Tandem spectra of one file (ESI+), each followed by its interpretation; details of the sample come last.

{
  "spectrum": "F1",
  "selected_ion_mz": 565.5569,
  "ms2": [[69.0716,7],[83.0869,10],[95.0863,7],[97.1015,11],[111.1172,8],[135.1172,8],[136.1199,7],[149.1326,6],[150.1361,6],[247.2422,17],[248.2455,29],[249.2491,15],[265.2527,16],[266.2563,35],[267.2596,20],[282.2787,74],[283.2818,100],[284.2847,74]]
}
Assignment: Best ion formula, uncertain: C36H71N2O2+. What was isolated is the M+2 isotope of that ion. It comes off at 8.8 min.

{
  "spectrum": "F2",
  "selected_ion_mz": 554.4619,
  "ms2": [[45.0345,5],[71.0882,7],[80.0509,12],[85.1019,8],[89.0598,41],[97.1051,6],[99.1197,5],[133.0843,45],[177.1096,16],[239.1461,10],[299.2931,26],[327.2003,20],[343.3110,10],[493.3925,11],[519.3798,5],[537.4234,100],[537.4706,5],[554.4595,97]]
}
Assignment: The ion is C29H64NO8+. A better scan would help confirm this. It comes off at 9.0 min.

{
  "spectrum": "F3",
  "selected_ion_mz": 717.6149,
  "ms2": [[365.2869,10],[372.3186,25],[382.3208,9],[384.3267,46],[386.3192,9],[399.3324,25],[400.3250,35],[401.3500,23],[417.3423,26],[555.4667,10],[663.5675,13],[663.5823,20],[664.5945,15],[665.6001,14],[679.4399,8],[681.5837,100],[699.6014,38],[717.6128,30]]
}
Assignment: Best ion formula, uncertain: C44H81N2O5+. Estimated probability 0.82. It comes off at 9.0 min.
Peaks: 365.2869 C26H37O+ | 384.3267 C26H42NO+ | 400.3250 C26H42NO2+ | 663.5675 C40H75N2O5+ (C4H6 lost) | 663.5823 C44H75N2O2+ (3 H2O lost) | 699.6014 C44H79N2O4+ (H2O lost) | 717.6128 precursor

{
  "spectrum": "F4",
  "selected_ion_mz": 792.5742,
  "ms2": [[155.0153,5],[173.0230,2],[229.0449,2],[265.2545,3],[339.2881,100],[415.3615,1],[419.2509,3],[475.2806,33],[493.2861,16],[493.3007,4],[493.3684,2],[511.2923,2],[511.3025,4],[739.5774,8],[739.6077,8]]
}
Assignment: Best ion formula, uncertain: C42H83NO10P+. It comes off at 8.9 min.
Peaks: 339.2881 C21H39O3+ | 475.2806 C24H44O7P+ | 511.3025 C24H48O9P+

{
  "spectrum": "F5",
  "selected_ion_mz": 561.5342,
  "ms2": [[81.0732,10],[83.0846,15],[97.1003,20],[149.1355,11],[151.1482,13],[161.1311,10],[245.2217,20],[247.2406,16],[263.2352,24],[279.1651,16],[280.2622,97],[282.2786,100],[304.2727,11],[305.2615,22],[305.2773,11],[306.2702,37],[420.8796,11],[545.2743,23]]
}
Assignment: Low-mass fragments fit 151.1482 C11H19+, 97.1003 C7H13+, 83.0846 C6H11+. No formula scored well. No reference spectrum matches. It comes off at 8.8 min.

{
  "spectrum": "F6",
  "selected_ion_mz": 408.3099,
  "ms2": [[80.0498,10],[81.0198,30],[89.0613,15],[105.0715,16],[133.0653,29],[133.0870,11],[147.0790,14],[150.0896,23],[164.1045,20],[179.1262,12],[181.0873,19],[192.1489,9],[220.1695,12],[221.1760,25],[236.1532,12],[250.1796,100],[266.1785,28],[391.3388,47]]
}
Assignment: Best ion formula, uncertain: C22H43NNaO4+. This ion alone may not settle the call. Estimated probability 0.70. It comes off at 8.9 min.
Peaks: 80.0498 C5H6N+ | 81.0198 CH5O4+ | 133.0653 C9H9O+ | 147.0790 C8H12NaO+ | 150.0896 C7H13NNaO+ | 164.1045 C8H15NNaO+ | 181.0873 C10H13O3+ | 220.1695 C14H22NO+ | 221.1760 C11H25O4+ | 250.1796 C13H25NNaO2+

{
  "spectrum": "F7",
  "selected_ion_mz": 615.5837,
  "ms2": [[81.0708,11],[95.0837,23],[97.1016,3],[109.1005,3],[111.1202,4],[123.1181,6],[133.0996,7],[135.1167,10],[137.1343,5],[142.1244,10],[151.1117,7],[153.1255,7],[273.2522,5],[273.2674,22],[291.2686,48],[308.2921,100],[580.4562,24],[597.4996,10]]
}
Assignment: Best ion formula, uncertain: C40H75N2O2+. This ion alone may not settle the call. It comes off at 9.0 min.

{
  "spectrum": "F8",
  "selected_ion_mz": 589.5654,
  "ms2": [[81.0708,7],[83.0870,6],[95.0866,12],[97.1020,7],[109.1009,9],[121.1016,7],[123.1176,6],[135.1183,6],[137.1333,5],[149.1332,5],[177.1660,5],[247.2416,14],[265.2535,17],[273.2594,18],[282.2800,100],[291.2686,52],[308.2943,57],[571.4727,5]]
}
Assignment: Ion C38H73N2O2+, likely [M+H]+ of C38H72N2O2; structure open. Estimated probability 0.71. It comes off at 9.0 min.
Peaks: 81.0708 C6H9+ | 83.0870 C6H11+ | 95.0866 C7H11+ | 97.1020 C7H13+ | 109.1009 C8H13+ | 121.1016 C9H13+ | 123.1176 C9H15+ | 135.1183 C10H15+ | 137.1333 C10H17+ | 149.1332 C11H17+ | 247.2416 C18H31+ | 265.2535 C18H33O+ | 273.2594 C20H33+ | 282.2800 C18H36NO+ | 291.2686 C20H35O+ | 308.2943 C20H38NO+

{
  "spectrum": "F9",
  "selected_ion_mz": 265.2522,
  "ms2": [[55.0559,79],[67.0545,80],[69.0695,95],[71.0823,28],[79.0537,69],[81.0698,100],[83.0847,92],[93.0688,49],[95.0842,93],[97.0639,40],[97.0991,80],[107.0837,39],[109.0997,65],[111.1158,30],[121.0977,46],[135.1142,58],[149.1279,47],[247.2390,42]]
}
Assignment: Ranked ion formulas (unconfirmed): C18H33O+, score 0.90. Assuming C18H33O+: main product ions: 111.1158 C8H15+, 97.0639 C6H9O+, 95.0842 C7H11+, 93.0688 C7H9+, 83.0847 C6H11+, 81.0698 C6H9+, 79.0537 C6H7+, 69.0695 C5H9+, 67.0545 C5H7+. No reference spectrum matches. It comes off at 8.8 min.

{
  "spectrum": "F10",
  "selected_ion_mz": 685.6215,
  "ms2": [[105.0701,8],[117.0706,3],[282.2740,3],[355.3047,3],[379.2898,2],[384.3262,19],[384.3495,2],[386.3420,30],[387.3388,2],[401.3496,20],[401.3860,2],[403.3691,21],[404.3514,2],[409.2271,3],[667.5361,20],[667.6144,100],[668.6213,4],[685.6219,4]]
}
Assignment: Ion C44H81N2O3+, likely [M+H]+ of C44H80N2O3; structure open. Likely class: Fatty Acyls. Estimated probability 0.87. It comes off at 9.0 min.
Possible structures for C44H80N2O3 [M+H]+ (probability): CCCCCCCCCCCCCCCCCC(=O)NCc1cccc(CNC(=O)CCCCCCCCCCC(O)CCCCCC)c1 (16%) | CCCCCCCCCCCCCCCCCC(=O)NCc1cccc(CNC(=O)CCCCCCCCCCCCCCCCCO)c1 (in silico) (3%) | other (81%)
Peaks: 105.0701 C8H9+ | 384.3262 C26H42NO+ | 386.3420 C26H44NO+ | 401.3496 C26H45N2O+ | 403.3691 C26H47N2O+ | 667.6144 C44H79N2O2+ (H2O lost) | 685.6219 precursor

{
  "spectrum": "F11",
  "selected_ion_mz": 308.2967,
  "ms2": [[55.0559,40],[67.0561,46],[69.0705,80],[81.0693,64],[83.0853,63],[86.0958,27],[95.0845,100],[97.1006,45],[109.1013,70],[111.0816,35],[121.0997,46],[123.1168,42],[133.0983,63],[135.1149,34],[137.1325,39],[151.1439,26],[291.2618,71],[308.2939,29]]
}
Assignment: Ion C20H38NO+, likely [M+H]+ of C20H37NO; structure open. Estimated probability 0.73. It comes off at 8.9 min.
Peaks: 69.0705 C5H9+ | 81.0693 C6H9+ | 83.0853 C6H11+ | 86.0958 C5H12N+ | 95.0845 C7H11+ | 97.1006 C7H13+ | 109.1013 C8H13+ | 111.0816 C7H11O+ | 123.1168 C9H15+ | 137.1325 C10H17+ | 308.2939 precursor

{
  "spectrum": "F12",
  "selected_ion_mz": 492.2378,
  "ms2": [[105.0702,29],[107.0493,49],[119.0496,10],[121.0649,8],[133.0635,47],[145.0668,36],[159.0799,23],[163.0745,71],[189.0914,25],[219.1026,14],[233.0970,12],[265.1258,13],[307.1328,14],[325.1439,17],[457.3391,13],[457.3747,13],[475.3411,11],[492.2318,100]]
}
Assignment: Low-mass fragments fit 105.0702 C8H9+. No formula scored well. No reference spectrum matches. It comes off at 8.9 min.

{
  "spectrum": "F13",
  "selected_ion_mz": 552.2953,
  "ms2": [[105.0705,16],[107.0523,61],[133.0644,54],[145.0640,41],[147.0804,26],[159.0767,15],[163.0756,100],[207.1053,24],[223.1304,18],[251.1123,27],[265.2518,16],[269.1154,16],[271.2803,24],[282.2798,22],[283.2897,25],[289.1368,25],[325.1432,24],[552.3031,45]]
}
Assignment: Best ion formula, uncertain: C32H42NO7+. A better scan would help confirm this. Estimated probability 0.76. It comes off at 9.0 min.
Peaks: 105.0705 C8H9+ | 133.0644 C9H9O+ | 145.0640 C10H9O+ | 147.0804 C10H11O+ | 163.0756 C10H11O2+ | 251.1123 C10H19O7+ | 265.2518 C18H33O+ | 269.1154 C17H17O3+ | 325.1432 C20H21O4+

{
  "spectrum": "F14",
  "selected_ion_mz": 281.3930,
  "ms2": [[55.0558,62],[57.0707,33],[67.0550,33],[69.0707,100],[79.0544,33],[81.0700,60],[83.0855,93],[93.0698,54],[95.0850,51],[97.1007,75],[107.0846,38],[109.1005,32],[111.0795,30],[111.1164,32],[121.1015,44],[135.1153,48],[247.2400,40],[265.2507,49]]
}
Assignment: Low-mass fragments fit 81.0700 C6H9+, 79.0544 C6H7+, 69.0707 C5H9+, 67.0550 C5H7+, 57.0707 C4H9+. No formula scored well. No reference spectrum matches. It comes off at 8.8 min.

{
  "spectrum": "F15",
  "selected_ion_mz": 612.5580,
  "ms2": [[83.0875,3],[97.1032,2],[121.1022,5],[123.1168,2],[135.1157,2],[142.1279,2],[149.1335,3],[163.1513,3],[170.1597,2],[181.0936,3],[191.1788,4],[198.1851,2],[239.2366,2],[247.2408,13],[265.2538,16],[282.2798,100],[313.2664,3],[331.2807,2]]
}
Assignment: Best ion formula, uncertain: C37H74NO5+. A better scan would help confirm this. Estimated probability 0.82. It comes off at 8.9 min.
Peaks: 121.1022 C9H13+ | 247.2408 C18H31+ | 265.2538 C18H33O+ | 282.2798 C18H36NO+

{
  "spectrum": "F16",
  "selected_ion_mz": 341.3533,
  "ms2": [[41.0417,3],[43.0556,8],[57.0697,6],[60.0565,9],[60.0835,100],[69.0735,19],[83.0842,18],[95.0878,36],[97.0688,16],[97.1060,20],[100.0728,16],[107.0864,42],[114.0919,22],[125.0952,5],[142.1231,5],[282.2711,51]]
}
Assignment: Ion C21H45N2O+, likely [M+H]+ of C21H44N2O; structure open. Some main peaks are unassigned, so the spectrum may be mixed. It comes off at 8.8 min.

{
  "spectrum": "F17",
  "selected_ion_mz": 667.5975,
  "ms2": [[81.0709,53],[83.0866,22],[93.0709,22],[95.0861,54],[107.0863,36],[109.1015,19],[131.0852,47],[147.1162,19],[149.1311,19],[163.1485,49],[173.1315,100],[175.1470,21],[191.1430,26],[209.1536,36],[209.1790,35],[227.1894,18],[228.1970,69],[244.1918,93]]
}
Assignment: Low-mass fragments fit 163.1485 C12H19+, 109.1015 C8H13+, 107.0863 C8H11+, 95.0861 C7H11+, 93.0709 C7H9+, 83.0866 C6H11+, 81.0709 C6H9+. Ranked ion formulas (unconfirmed): C40H79N2O5+, score 0.44. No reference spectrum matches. It comes off at 8.9 min.

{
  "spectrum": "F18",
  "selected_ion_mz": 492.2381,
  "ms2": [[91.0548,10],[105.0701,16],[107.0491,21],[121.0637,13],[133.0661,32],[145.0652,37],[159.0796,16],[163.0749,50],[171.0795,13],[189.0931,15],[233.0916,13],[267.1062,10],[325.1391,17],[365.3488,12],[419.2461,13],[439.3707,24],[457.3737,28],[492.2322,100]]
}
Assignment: Low-mass fragments fit 105.0701 C8H9+, 91.0548 C7H7+. Commonly read as 91.0548 (benzyl or tropylium), though other structures fit. No formula scored well. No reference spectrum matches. It comes off at 9.0 min.

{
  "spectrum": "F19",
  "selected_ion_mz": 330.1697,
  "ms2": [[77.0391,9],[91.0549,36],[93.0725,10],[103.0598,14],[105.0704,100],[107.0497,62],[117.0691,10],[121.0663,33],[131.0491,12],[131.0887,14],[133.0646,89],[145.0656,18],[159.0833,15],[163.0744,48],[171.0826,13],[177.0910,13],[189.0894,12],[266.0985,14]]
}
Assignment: Tentatively c1cc(OCC2CO2)ccc1Cc1ccc(OCC2CO2)cc1 or a related isomer (C19H20O4, [M+NH4]+). Likely class: Benzene and substituted derivatives. Estimated probability 0.56. It comes off at 9.0 min.
Possible structures for C19H20O4 [M+NH4]+ (probability): c1cc(OCC2CO2)ccc1Cc1ccc(OCC2CO2)cc1 (30%) | c1ccc(OCC2CO2)c(Cc2ccccc2OCC2CO2)c1 (12%) | c1ccc(OCC2CO2)c(Cc2ccc(OCC3CO3)cc2)c1 (7%) | other (51%)
Peaks: 77.0391 C6H5+ | 91.0549 C7H7+ | 105.0704 C8H9+ | 107.0497 C7H7O+ | 117.0691 C9H9+ | 121.0663 C8H9O+ | 131.0491 C9H7O+ | 133.0646 C9H9O+ | 145.0656 C10H9O+ | 163.0744 C10H11O2+ | 177.0910 C11H13O2+

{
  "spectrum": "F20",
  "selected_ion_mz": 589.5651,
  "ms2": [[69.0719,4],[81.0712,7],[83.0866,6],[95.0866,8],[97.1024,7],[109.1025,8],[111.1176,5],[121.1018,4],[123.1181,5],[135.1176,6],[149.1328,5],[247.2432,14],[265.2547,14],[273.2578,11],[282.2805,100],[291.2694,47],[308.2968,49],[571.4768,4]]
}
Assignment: Ion C38H73N2O2+, likely [M+H]+ of C38H72N2O2; structure open. Estimated probability 0.71. It comes off at 9.0 min.
Peaks: 81.0712 C6H9+ | 83.0866 C6H11+ | 95.0866 C7H11+ | 97.1024 C7H13+ | 109.1025 C8H13+ | 111.1176 C8H15+ | 121.1018 C9H13+ | 123.1181 C9H15+ | 135.1176 C10H15+ | 149.1328 C11H17+ | 247.2432 C18H31+ | 265.2547 C18H33O+ | 273.2578 C20H33+ | 282.2805 C18H36NO+ | 291.2694 C20H35O+ | 308.2968 C20H38NO+

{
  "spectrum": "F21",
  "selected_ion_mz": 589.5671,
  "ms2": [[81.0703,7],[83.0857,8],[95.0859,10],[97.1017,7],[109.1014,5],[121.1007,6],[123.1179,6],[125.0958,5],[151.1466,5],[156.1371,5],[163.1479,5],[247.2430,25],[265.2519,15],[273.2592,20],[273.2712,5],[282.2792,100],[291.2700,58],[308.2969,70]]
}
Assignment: Best ion formula, uncertain: C38H73N2O2+. Estimated probability 0.71. It comes off at 8.9 min.
Peaks: 81.0703 C6H9+ | 83.0857 C6H11+ | 95.0859 C7H11+ | 97.1017 C7H13+ | 109.1014 C8H13+ | 121.1007 C9H13+ | 123.1179 C9H15+ | 125.0958 C8H13O+ | 156.1371 C9H18NO+ | 163.1479 C12H19+ | 247.2430 C18H31+ | 265.2519 C18H33O+ | 273.2592 C20H33+ | 282.2792 C18H36NO+ | 291.2700 C20H35O+ | 308.2969 C20H38NO+

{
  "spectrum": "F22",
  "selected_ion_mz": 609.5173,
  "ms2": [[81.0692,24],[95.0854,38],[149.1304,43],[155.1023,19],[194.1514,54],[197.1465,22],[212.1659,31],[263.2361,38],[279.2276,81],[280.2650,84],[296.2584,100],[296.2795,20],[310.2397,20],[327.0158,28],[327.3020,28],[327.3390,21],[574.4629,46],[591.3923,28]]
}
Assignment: No formula scored well. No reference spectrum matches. It comes off at 9.0 min.

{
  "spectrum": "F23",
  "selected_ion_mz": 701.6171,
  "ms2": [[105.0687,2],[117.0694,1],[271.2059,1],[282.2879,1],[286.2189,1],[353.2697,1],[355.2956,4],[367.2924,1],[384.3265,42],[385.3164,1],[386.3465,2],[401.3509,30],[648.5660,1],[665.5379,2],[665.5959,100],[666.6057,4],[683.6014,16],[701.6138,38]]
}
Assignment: Tentatively CCCCCCC(O)CCCCCCCCCCC(=O)NCc1cccc(CNC(=O)CCCCCCCCCCC(O)CCCCCC)c1 or a related isomer (C44H80N2O4, [M+H]+). Estimated probability 0.55. It comes off at 9.0 min.
Possible structures for C44H80N2O4 [M+H]+ (probability): CCCCCCC(O)CCCCCCCCCCC(=O)NCc1cccc(CNC(=O)CCCCCCCCCCC(O)CCCCCC)c1 (55%) | CCCCCCC(O)CCCCCCCCCCC(=O)NCc1ccc(CNC(=O)CCCCCCCCCCC(O)CCCCCC)cc1 (5%) | other (40%)
Peaks: 355.2956 C20H39N2O3+ | 384.3265 C26H42NO+ | 401.3509 C26H45N2O+ | 665.5959 C44H77N2O2+ (2 H2O lost) | 701.6138 precursor

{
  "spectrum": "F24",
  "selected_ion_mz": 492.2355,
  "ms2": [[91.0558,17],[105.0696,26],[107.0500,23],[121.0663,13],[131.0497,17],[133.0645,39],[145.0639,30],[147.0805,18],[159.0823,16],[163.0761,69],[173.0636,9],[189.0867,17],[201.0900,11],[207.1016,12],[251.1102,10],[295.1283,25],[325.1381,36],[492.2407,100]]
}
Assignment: Ion C29H34NO6+, likely [M+NH4]+ of C29H30O6; structure open. Estimated probability 0.94. It comes off at 9.0 min.
Possible structures for C29H30O6 [M+NH4]+ (probability): c1ccc(OCC2CO2)c(Cc2cccc(Cc3ccccc3OCC3CO3)c2OCC2CO2)c1 (9%) | CC(c1ccc(OCC2CO2)cc1)(c1ccc(OCC2CO2)cc1)c1ccc(OCC2CO2)cc1 (6%) | c1cc(OCC2CO2)ccc1Cc1ccc(Cc2ccc(OCC3CO3)cc2)c(OCC2CO2)c1 (4%) | other (81%)
Peaks: 105.0696 C8H9+ | 107.0500 C7H7O+ | 121.0663 C8H9O+ | 131.0497 C9H7O+ | 133.0645 C9H9O+ | 145.0639 C10H9O+ | 147.0805 C10H11O+ | 163.0761 C10H11O2+ | 201.0900 C13H13O2+ | 207.1016 C12H15O3+ | 492.2407 precursor

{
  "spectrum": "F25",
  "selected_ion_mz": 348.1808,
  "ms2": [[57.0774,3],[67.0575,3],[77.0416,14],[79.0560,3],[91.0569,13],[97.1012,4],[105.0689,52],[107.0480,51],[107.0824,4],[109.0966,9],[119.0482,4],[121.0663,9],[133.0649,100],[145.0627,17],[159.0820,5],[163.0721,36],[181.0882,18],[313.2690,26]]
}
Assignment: Ion C19H26NO5+, likely [M+NH4]+ of C19H22O5; structure open. Estimated probability 0.73. It comes off at 9.0 min.
Possible structures for C19H22O5 [M+NH4]+ (probability): OCC(O)COc1ccc(Cc2ccc(OCC3CO3)cc2)cc1 (18%) | OCC(O)COc1ccccc1Cc1ccccc1OCC1CO1 (6%) | OCC(O)COc1ccccc1Cc1ccc(OCC2CO2)cc1 (5%) | other (71%)
Peaks: 105.0689 C8H9+ | 107.0480 C7H7O+ | 119.0482 C8H7O+ | 121.0663 C8H9O+ | 133.0649 C9H9O+ | 159.0820 C11H11O+

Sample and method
Source given for the study: unidentified soil organisms
MS platform: TripleTOF 5600
Sample: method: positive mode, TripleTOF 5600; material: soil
Data set: Nitrogen deposition soil samples
